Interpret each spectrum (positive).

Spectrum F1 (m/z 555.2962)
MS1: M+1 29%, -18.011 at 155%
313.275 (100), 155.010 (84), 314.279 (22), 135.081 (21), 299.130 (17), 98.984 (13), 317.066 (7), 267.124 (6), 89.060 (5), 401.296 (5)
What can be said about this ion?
Tentatively the lipid LPI 16:0 (C25H49O12P, [M+H-H2O]+). Observed at 6.3 min.
Peaks:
  317.066: C9H18O10P+
  313.275: C19H37O3+
  299.130: C18H19O4+
  267.124: C14H19O5+
  155.010: C3H8O5P+
  135.081: C9H11O+
  98.984: H4O4P+
  89.060: C4H9O2+

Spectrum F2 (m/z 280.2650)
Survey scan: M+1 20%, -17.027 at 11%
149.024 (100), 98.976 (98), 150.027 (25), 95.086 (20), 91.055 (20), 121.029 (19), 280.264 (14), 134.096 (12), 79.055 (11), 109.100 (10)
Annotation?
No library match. No confident formula. Fragments with one fitting formula: 95.086 C7H11+, 79.055 C6H7+. Observed at 6.3 min.

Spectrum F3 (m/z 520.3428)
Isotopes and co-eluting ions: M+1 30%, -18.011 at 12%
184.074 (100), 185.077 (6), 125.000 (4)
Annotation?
Ion C26H51NO7P+, likely [M+H]+ of C26H50NO7P; structure open. Likely class: Glycerophospholipids. Observed at 6.3 min.
Peaks:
  184.074: C5H15NO4P+

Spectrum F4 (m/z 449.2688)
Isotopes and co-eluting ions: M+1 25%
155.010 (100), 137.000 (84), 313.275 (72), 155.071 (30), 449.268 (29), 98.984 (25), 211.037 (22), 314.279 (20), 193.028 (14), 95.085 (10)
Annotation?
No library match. No confident formula. Fragments with one fitting formula: 155.071 C8H11O3+. Observed at 6.3 min.

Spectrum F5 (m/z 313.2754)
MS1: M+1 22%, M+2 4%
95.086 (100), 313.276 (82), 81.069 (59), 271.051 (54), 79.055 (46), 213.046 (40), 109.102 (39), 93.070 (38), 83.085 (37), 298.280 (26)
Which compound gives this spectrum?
Ion formula probably C19H37O3+. Observed at 6.3 min.

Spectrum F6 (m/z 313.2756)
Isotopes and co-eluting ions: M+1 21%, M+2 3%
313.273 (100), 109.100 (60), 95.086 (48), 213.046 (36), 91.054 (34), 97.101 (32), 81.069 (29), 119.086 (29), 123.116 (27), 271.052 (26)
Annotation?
Ion formula probably C19H37O3+. Observed at 6.3 min.

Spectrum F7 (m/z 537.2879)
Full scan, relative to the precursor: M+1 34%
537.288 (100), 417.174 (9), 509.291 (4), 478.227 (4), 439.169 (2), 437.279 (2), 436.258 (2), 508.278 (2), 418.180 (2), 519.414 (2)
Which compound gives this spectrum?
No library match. No confident formula. Losses from the precursor: CO to 509.291. Observed at 6.3 min.

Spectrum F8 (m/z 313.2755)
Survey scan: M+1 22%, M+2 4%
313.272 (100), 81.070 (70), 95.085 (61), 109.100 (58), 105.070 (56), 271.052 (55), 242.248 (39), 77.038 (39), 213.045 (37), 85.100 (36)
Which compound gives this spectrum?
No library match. No confident formula. Fragments with one fitting formula: 105.070 C8H9+, 95.085 C7H11+, 81.070 C6H9+. Observed at 6.4 min.

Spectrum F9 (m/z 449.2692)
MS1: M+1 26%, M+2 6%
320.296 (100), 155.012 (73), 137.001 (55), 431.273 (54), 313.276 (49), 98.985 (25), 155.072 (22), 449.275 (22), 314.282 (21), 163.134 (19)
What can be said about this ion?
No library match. No confident formula. Fragments with one fitting formula: 163.134 C8H19O3+, 155.072 C8H11O3+. Observed at 6.4 min.

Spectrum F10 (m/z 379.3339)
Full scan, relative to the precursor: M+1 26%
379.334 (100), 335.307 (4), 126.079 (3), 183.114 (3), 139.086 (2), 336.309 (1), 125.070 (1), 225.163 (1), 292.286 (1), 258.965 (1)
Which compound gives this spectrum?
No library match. Tentative formulas, best first: C23H43N2O2+ (50% of fragment height). Observed at 6.4 min.

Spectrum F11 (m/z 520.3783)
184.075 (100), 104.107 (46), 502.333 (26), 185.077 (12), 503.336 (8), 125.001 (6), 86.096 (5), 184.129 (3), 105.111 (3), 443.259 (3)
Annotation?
Ion C27H55NO6P+, likely [M+H]+ of C27H54NO6P; structure open. Likely class: Glycerophospholipids. The spectrum may be mixed. Observed at 6.4 min.
Peaks:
  184.075: C5H15NO4P+
  125.001: C2H6O4P+
  104.107: C5H14NO+
  86.096: C5H12N+

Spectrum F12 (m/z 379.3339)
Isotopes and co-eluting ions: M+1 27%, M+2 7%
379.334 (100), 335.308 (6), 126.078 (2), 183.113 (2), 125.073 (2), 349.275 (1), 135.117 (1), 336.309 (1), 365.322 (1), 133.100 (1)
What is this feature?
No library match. Tentative formulas, best first: C23H43N2O2+ (58% of fragment height). Fragments with one fitting formula: 135.117 C10H15+. Observed at 6.4 min.

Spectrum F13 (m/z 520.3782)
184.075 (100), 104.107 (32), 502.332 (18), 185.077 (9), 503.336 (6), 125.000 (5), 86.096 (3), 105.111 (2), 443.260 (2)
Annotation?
Ion C27H55NO6P+, likely [M+H]+ of C27H54NO6P; structure open. Likely class: Glycerophospholipids. The spectrum may be mixed. Observed at 6.4 min.
Peaks:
  184.075: C5H15NO4P+
  125.000: C2H6O4P+
  104.107: C5H14NO+

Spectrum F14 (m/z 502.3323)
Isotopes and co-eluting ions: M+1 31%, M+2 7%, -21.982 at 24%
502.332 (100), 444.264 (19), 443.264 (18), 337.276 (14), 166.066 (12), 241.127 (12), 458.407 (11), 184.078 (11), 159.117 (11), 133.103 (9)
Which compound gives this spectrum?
The ion is C26H49NO6P+. This ion alone may not settle the call. Observed at 6.4 min.

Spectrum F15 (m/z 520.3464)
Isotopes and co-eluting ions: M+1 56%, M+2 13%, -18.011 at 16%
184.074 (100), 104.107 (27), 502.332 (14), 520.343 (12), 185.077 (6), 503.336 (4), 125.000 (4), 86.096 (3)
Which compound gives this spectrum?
Ion C26H51NO7P+, likely [M+H]+ of C26H50NO7P; structure open. Likely class: Glycerophospholipids. Observed at 6.5 min.
Peaks:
  520.343: C26H51NO7P+ precursor
  502.332: C26H49NO6P+ loss of H2O
  184.074: C5H15NO4P+
  104.107: C5H14NO+

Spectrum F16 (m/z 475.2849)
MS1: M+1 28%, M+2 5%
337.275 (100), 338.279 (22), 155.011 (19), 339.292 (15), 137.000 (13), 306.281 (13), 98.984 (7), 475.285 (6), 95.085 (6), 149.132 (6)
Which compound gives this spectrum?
Ion formula probably C24H44O7P+. Observed at 6.5 min.
Peaks:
  475.285: C24H44O7P+ precursor
  339.292: C21H39O3+
  337.275: C21H37O3+
  155.011: C3H8O5P+
  149.132: C11H17+
  137.000: C3H6O4P+
  98.984: H4O4P+
  95.085: C7H11+

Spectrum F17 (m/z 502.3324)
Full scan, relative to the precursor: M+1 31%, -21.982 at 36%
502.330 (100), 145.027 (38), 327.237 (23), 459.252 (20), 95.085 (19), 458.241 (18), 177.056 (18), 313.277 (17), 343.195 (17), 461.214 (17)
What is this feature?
The ion is C26H49NO6P+. This ion alone may not settle the call. Observed at 6.5 min.

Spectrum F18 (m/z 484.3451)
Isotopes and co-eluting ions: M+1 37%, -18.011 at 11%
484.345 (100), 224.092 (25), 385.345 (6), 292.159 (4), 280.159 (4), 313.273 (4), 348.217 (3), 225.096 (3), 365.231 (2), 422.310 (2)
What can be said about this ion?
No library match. No confident formula. Observed at 6.5 min.

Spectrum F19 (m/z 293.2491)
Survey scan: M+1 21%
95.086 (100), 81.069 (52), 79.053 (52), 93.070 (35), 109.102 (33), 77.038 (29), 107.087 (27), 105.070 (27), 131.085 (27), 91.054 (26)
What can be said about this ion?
Ion C19H33O2+, likely [M+H]+ of C19H32O2; structure open. Observed at 6.5 min.
Peaks:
  131.085: C10H11+
  109.102: C8H13+
  107.087: C8H11+
  105.070: C8H9+
  95.086: C7H11+
  93.070: C7H9+
  91.054: C7H7+
  81.069: C6H9+
  77.038: C6H5+

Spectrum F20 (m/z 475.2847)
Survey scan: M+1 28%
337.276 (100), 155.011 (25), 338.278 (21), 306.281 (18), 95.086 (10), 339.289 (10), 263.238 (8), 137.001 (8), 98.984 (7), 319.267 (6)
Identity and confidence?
Ion formula probably C24H44O7P+. Observed at 6.5 min.
Peaks:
  339.289: C21H39O3+
  337.276: C21H37O3+
  263.238: C18H31O+
  155.011: C3H8O5P+
  137.001: C3H6O4P+
  98.984: H4O4P+
  95.086: C7H11+

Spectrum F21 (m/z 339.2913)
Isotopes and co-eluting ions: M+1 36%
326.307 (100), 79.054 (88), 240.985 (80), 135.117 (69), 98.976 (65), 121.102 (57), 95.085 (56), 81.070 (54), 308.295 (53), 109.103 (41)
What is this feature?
Ion formula probably C21H39O3+. This spectrum alone may not be enough to confirm it. Some main peaks are unassigned, so the spectrum may be mixed. Observed at 6.5 min.

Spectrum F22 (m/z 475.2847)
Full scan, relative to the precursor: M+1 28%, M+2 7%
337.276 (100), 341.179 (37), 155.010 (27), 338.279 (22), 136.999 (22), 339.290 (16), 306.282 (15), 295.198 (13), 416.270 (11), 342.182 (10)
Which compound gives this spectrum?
Ion formula probably C24H44O7P+. Observed at 6.5 min.
Peaks:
  339.290: C21H39O3+
  337.276: C21H37O3+
  155.010: C3H8O5P+

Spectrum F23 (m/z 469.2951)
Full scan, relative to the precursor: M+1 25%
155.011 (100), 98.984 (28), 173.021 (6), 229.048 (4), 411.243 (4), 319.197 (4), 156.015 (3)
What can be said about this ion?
Tentatively the lipid LPG O-16:1 (C22H45O8P, [M+H]+). Observed at 6.5 min.
Peaks:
  229.048: C6H14O7P+
  173.021: C3H10O6P+
  155.011: C3H8O5P+
  98.984: H4O4P+

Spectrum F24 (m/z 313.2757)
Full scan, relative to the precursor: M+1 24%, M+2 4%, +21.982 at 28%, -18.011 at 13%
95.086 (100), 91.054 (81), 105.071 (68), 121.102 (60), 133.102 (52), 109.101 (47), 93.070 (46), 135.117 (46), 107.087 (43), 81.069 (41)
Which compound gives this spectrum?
Ion C19H37O3+, likely [M+H]+ of C19H36O3; structure open. Observed at 6.5 min.
Peaks:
  135.117: C10H15+
  133.102: C10H13+
  121.102: C9H13+
  109.101: C8H13+
  105.071: C8H9+
  95.086: C7H11+
  93.070: C7H9+
  91.054: C7H7+
  81.069: C6H9+

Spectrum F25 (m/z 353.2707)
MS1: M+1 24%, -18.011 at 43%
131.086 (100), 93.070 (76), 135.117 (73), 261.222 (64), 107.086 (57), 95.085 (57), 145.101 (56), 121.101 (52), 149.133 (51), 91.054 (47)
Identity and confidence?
Likely the lipid MG 18:3 (C21H36O4, [M+H]+). Observed at 6.6 min.
Peaks:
  261.222: C18H29O+ loss of C3H8O3
  149.133: C11H17+
  145.101: C11H13+
  135.117: C10H15+
  131.086: C10H11+
  121.101: C9H13+
  107.086: C8H11+
  95.085: C7H11+
  93.070: C7H9+
  91.054: C7H7+

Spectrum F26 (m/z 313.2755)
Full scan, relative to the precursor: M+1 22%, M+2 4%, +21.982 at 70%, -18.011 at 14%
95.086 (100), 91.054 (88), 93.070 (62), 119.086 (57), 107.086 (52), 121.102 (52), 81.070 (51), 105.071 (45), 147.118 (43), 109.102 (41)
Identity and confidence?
Ion C19H37O3+, likely [M+H]+ of C19H36O3; structure open. Observed at 6.6 min.
Peaks:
  147.118: C11H15+
  121.102: C9H13+
  119.086: C9H11+
  109.102: C8H13+
  107.086: C8H11+
  105.071: C8H9+
  95.086: C7H11+
  93.070: C7H9+
  91.054: C7H7+
  81.070: C6H9+

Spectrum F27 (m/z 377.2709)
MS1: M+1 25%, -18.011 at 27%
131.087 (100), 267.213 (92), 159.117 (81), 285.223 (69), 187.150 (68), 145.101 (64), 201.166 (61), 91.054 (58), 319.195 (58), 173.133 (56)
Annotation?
Likely the lipid MG 20:5 (C23H36O4, [M+H]+). Observed at 6.6 min.
Peaks:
  285.223: C20H29O+ loss of C3H8O3
  267.213: C20H27+
  201.166: C15H21+
  187.150: C14H19+
  173.133: C13H17+
  159.117: C12H15+
  145.101: C11H13+
  131.087: C10H11+
  91.054: C7H7+

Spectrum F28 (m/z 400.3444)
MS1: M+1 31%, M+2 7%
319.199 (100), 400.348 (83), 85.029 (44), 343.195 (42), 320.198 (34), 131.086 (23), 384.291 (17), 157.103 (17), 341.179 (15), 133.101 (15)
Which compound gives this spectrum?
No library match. No confident formula. Fragments with one fitting formula: 133.101 C10H13+, 131.086 C10H11+, 85.029 C4H5O2+. Observed at 6.6 min.

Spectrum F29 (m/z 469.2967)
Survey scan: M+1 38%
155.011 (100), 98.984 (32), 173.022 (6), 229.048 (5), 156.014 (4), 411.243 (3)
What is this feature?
Tentatively the lipid LPG O-16:1 (C22H45O8P, [M+H]+). Observed at 6.6 min.
Peaks:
  229.048: C6H14O7P+
  173.022: C3H10O6P+
  155.011: C3H8O5P+
  98.984: H4O4P+

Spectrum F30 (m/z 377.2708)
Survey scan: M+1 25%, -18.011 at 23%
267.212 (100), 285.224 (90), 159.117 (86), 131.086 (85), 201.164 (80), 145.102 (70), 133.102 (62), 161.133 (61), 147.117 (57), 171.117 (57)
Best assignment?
Likely the lipid MG 20:5 (C23H36O4, [M+H]+). Observed at 6.6 min.
Peaks:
  267.212: C20H27+
  201.164: C15H21+
  171.117: C13H15+
  161.133: C12H17+
  159.117: C12H15+
  147.117: C11H15+
  145.102: C11H13+
  133.102: C10H13+
  131.086: C10H11+

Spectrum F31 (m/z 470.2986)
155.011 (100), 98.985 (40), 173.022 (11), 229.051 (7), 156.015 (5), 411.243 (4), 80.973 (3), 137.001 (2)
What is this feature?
Likely the lipid LPG O-16:1 (C22H45O8P, [M+H]+). What was isolated is the M+1 isotope of that ion. Observed at 6.6 min.

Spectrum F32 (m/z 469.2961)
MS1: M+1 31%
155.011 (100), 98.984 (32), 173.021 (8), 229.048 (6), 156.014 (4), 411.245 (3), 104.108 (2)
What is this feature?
Tentatively the lipid LPG O-16:1 (C22H45O8P, [M+H]+). Observed at 6.6 min.
Peaks:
  229.048: C6H14O7P+
  173.021: C3H10O6P+
  155.011: C3H8O5P+
  98.984: H4O4P+

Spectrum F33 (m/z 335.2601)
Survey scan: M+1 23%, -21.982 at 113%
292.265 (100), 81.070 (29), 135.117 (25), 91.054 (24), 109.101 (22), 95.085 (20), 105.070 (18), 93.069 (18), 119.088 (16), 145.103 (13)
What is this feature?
The ion is C21H35O3+. Observed at 6.6 min.
Peaks:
  135.117: C10H15+
  109.101: C8H13+
  105.070: C8H9+
  95.085: C7H11+
  93.069: C7H9+
  91.054: C7H7+
  81.070: C6H9+

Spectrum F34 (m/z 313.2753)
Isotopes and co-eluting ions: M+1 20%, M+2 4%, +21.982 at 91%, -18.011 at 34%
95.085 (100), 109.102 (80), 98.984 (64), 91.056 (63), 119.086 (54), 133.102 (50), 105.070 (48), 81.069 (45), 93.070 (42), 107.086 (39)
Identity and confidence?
Ion formula probably C19H37O3+. Possibly formed in the source. Observed at 6.6 min.
Peaks:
  133.102: C10H13+
  119.086: C9H11+
  109.102: C8H13+
  107.086: C8H11+
  105.070: C8H9+
  95.085: C7H11+
  93.070: C7H9+
